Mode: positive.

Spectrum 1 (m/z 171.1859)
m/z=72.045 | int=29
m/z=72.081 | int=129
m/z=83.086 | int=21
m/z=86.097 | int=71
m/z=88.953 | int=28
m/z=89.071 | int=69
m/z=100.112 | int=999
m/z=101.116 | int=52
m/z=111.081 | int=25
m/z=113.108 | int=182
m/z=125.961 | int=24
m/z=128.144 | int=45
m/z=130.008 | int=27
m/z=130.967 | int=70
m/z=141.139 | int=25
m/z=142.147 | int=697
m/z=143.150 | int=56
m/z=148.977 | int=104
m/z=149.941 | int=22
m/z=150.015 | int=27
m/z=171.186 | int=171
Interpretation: Likely formula C10H22N2 ([M+H]+, ion C10H23N2+). (p = 0.89). RT = 2.8 min.
Possible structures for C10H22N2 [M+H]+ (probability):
  N,N,N',N'-tetraethylethene-1,2-diamine, CCN(C=CN(CC)CC)CC 17%
  other 83%
Peak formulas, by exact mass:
  m/z 171.186 precursor
  m/z 128.144 C8H18N+ loss of C2H5N
  m/z 113.108 C6H13N2+ loss of C4H10
  m/z 100.112 C6H14N+ loss of C4H9N
  m/z 86.097 C5H12N+ loss of C5H11N
  m/z 72.081 C4H10N+ loss of C6H13N

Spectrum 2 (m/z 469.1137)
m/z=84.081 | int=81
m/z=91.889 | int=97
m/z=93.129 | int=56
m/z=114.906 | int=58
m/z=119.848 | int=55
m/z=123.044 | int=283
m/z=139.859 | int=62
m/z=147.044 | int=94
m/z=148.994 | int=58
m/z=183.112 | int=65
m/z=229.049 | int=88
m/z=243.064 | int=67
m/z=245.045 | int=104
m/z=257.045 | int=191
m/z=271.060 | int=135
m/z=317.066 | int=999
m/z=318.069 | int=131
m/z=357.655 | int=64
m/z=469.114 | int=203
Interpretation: Likely formula C24H20O10 ([M+H]+, ion C24H21O10+). (p = 0.83). RT = 2.8 min.
Peak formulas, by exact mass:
  m/z 469.114 precursor
  m/z 317.066 C16H13O7+
  m/z 271.060 C15H11O5+
  m/z 257.045 C14H9O5+
  m/z 245.045 C13H9O5+
  m/z 229.049 C13H9O4+
  m/z 147.044 C9H7O2+
  m/z 123.044 C7H7O2+

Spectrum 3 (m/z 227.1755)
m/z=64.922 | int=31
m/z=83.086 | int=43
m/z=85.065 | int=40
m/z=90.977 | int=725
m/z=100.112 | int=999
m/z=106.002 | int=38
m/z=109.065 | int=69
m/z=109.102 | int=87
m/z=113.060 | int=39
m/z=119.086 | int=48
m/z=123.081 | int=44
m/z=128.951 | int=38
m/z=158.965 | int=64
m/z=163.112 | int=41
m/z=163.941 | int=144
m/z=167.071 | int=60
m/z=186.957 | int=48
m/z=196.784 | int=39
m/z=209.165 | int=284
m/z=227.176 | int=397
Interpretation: Likely formula C12H22N2O2 ([M+H]+, ion C12H23N2O2+). This scan alone may not settle the call. (p = 0.76). RT = 2.9 min.
Peak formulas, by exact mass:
  m/z 227.176 precursor
  m/z 209.165 C12H21N2O+ loss of H2O
  m/z 163.112 C11H15O+ loss of CH8N2O
  m/z 123.081 C8H11O+
  m/z 119.086 C9H11+
  m/z 109.102 C8H13+
  m/z 109.065 C7H9O+
  m/z 100.112 C6H14N+
  m/z 85.065 C5H9O+
  m/z 83.086 C6H11+

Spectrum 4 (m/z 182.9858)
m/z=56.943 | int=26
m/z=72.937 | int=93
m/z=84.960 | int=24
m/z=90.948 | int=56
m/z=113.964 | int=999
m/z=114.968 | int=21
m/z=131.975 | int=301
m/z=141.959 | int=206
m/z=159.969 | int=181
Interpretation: Reads as inorganic or metal-containing ion. (p = 0.80). RT = 2.9 min

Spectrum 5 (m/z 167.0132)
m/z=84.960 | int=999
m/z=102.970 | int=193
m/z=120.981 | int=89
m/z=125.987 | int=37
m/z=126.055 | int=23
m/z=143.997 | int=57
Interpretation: Reads as inorganic or metal-containing ion. (p = 0.80). RT = 2.9 min

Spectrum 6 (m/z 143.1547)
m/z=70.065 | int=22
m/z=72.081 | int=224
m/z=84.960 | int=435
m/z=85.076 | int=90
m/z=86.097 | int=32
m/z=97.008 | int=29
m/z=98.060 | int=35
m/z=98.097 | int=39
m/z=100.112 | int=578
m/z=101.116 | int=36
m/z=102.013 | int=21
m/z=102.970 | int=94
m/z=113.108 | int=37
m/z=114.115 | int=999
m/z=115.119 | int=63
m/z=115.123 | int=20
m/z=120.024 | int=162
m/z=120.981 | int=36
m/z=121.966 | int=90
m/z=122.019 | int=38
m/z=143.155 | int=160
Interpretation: Likely formula C8H18N2 ([M+H]+, ion C8H19N2+). (p = 0.74). RT = 2.9 min.
Peak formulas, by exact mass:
  m/z 143.155 precursor
  m/z 100.112 C6H14N+ loss of C2H5N
  m/z 85.076 C4H9N2+ loss of C4H10
  m/z 72.081 C4H10N+ loss of C4H9N

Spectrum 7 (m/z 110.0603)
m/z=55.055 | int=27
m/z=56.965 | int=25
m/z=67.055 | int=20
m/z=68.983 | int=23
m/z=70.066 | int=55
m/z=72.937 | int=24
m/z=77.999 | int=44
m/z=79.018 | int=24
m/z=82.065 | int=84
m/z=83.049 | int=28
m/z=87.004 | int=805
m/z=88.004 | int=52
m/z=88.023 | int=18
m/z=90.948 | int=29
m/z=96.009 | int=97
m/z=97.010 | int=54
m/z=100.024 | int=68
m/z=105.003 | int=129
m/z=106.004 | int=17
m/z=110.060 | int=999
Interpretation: Ion formula probably C6H8NO+. May be an in-source fragment. RT = 3.0 min

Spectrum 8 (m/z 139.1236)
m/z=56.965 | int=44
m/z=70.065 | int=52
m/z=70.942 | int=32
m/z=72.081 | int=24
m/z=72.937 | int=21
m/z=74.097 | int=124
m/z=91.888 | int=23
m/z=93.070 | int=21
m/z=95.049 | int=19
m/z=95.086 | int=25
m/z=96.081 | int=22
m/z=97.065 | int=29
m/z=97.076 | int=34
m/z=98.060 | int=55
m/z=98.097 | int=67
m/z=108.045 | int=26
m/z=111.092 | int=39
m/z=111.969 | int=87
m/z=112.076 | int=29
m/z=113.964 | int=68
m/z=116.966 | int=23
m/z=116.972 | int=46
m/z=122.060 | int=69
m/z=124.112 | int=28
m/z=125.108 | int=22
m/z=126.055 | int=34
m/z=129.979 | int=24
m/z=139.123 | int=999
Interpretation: Ion formula probably C8H15N2+. This scan alone may not settle the call. RT = 3.0 min

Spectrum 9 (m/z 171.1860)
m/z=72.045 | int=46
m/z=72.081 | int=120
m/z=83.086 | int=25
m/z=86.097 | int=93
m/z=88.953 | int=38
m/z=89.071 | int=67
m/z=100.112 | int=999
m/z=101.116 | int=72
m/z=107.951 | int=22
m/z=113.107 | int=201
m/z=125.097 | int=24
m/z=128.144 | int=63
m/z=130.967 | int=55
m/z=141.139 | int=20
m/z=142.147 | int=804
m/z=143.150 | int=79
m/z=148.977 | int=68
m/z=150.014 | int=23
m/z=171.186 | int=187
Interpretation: Likely formula C10H22N2 ([M+H]+, ion C10H23N2+). (p = 0.89). RT = 3.0 min.
Possible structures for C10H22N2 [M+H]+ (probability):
  N,N,N',N'-tetraethylethene-1,2-diamine, CCN(C=CN(CC)CC)CC 17%
  other 83%
Peak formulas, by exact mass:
  m/z 171.186 precursor
  m/z 128.144 C8H18N+ loss of C2H5N
  m/z 113.107 C6H13N2+ loss of C4H10
  m/z 100.112 C6H14N+ loss of C4H9N
  m/z 86.097 C5H12N+ loss of C5H11N
  m/z 72.081 C4H10N+ loss of C6H13N

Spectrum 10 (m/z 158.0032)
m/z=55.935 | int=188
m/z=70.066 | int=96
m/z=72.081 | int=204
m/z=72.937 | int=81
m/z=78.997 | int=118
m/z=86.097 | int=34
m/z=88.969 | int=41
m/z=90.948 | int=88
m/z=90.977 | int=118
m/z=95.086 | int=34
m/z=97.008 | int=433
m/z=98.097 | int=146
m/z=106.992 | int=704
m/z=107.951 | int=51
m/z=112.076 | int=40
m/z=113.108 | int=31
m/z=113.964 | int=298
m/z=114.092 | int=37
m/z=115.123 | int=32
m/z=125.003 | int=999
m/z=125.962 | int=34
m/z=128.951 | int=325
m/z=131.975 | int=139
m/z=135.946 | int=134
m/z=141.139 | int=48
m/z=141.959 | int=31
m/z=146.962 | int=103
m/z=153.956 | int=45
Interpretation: No annotation. RT = 3.0 min

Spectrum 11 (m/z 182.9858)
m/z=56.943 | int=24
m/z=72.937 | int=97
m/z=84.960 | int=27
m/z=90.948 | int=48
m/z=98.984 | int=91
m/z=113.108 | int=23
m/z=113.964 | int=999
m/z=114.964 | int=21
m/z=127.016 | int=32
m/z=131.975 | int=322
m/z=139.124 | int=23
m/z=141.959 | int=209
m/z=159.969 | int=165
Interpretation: Reads as inorganic or metal-containing ion. (p = 0.80). RT = 3.0 min

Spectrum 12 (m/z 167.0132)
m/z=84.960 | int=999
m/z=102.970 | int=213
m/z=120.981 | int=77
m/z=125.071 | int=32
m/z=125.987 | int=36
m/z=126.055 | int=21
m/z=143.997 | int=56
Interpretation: Reads as inorganic or metal-containing ion. (p = 0.80). RT = 3.1 min

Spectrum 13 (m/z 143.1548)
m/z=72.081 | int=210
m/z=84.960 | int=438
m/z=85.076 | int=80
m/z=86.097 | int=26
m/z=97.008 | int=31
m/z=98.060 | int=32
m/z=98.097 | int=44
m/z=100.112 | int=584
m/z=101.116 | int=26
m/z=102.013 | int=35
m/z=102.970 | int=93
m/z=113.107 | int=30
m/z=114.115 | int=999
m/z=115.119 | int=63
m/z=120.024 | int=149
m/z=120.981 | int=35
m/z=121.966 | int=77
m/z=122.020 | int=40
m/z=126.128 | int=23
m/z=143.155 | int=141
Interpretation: Likely formula C8H18N2 ([M+H]+, ion C8H19N2+). (p = 0.74). RT = 3.1 min.
Peak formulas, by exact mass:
  m/z 143.155 precursor
  m/z 100.112 C6H14N+ loss of C2H5N
  m/z 98.097 C6H12N+ loss of C2H7N
  m/z 85.076 C4H9N2+ loss of C4H10
  m/z 72.081 C4H10N+ loss of C4H9N

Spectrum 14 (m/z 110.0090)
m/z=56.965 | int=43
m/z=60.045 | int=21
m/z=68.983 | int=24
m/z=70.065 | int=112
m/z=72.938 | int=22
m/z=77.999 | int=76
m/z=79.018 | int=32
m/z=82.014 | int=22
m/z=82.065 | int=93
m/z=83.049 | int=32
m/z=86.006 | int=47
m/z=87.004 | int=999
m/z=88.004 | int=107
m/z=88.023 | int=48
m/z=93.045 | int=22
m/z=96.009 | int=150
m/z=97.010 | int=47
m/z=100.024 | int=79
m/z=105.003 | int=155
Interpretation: Reads as magnesium adduct ion (MgC3H4NO2+). (p = 0.94). RT = 3.1 min

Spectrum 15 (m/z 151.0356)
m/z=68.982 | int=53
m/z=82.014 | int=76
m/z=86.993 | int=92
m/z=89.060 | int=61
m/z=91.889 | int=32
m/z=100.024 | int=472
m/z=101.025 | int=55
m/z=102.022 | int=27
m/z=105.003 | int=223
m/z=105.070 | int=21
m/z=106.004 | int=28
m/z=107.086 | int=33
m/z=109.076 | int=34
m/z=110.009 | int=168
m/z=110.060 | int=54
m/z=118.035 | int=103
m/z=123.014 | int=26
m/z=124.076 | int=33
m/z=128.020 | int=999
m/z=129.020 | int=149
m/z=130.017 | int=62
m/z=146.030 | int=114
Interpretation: Reads as magnesium adduct ion (MgC5H7N2O2+). (p = 0.79). RT = 3.1 min

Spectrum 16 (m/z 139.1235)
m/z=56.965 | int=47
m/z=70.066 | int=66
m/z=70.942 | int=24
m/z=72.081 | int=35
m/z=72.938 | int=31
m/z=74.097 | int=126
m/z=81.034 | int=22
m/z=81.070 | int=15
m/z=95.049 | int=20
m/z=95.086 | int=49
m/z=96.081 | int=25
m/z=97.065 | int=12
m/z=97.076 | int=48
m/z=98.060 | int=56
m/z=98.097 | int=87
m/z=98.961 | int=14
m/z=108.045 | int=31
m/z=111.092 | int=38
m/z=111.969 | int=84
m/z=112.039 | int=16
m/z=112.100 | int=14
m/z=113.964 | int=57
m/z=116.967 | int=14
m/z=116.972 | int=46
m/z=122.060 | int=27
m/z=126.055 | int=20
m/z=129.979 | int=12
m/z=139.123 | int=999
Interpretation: Ion formula probably C8H15N2+. This scan alone may not settle the call. RT = 3.2 min

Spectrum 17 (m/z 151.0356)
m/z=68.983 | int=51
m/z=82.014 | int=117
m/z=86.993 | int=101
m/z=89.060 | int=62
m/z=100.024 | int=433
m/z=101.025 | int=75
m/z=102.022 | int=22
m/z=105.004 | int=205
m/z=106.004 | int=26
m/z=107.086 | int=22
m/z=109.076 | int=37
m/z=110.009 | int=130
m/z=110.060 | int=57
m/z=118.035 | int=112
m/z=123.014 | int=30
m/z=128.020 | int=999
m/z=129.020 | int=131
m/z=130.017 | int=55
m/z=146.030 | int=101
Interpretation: Reads as magnesium adduct ion (MgC5H7N2O2+). (p = 0.79). RT = 3.3 min

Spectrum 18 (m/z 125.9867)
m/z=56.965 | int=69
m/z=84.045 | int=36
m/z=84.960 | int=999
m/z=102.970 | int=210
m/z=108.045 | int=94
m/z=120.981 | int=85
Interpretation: Reads as calcium adduct ion (CaC3H4NO2+). (p = 0.65). RT = 3.3 min

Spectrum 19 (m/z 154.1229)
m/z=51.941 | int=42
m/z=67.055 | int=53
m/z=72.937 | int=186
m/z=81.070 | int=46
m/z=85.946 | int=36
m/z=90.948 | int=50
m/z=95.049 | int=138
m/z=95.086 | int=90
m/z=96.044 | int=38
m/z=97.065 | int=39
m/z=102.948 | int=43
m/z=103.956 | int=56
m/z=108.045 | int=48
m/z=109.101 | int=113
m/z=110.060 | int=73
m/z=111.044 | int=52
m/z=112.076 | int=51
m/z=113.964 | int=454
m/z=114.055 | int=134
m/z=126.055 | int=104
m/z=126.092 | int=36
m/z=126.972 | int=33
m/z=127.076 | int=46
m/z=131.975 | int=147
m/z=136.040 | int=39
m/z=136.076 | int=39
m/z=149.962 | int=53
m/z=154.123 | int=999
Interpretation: Ion formula probably C9H16NO+. This scan alone may not settle the call. RT = 3.3 min

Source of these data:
Organism or sample type: Homo sapiens
MS platform: Q Exactive
Preparation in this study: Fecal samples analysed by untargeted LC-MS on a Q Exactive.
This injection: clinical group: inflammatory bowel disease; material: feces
Data set: IBD Stool Samples Metabolomics
